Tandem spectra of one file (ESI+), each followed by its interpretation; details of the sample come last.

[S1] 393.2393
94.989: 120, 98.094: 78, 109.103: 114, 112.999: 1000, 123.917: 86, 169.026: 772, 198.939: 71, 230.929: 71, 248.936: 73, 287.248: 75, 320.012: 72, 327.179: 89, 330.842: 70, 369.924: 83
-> Ion formula probably C19H38O6P+. Estimated probability 0.60. Observed at 6.7 min.
Peaks:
- 169.026 = C4H10O5P+
- 112.999 = CH6O4P+
- 94.989 = CH4O3P+
Possible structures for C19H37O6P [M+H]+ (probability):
- 0.21 CPA(16:0/0:0), CCCCCCCCCCCCCCCC(=O)OCC1COP(=O)(O)O1
- 0.79 other

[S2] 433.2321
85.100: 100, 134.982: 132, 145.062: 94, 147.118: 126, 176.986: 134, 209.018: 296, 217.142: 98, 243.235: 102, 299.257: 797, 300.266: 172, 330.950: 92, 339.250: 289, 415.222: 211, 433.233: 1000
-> Ion formula probably C19H39NaO7P+. This ion alone may not settle the call. Estimated probability 0.67. Observed at 6.7 min.
Peaks:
- 433.233 = C19H39NaO7P+ precursor
- 415.222 = C19H37NaO6P+ (loss of H2O)
- 339.250 = C18H36NaO4+ (loss of CH3O3P)
- 299.257 = C18H35O3+
- 217.142 = C11H21O4+
- 209.018 = C4H11NaO6P+
- 134.982 = CH5NaO4P+

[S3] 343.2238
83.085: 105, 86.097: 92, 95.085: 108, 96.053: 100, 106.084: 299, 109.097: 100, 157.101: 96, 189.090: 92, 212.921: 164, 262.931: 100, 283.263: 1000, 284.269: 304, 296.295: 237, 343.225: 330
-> Low-mass fragments fit 95.085 C7H11+, 86.097 C5H12N+, 83.085 C6H11+. Formula: undetermined. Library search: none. Observed at 6.7 min.

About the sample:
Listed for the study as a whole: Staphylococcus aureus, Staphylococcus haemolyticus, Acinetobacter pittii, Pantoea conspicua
MS platform: maXis
Study design: Bacterial isolates from the International Space Station were extracted with 50% methanol and profiled by C18 LC-MS/MS in positive mode. The study pairs metabolomic data with metagenomes of each isolate. Runs include isolate samples, solvent and resuspension buffer blanks.
Material: bacterial isolate extract
Method: C18 reversed phase, positive mode, maXis Impact
Extract: 50% methanol
Project: Metabolome vs Metagenome Project
Tags: Bacteria, ISS
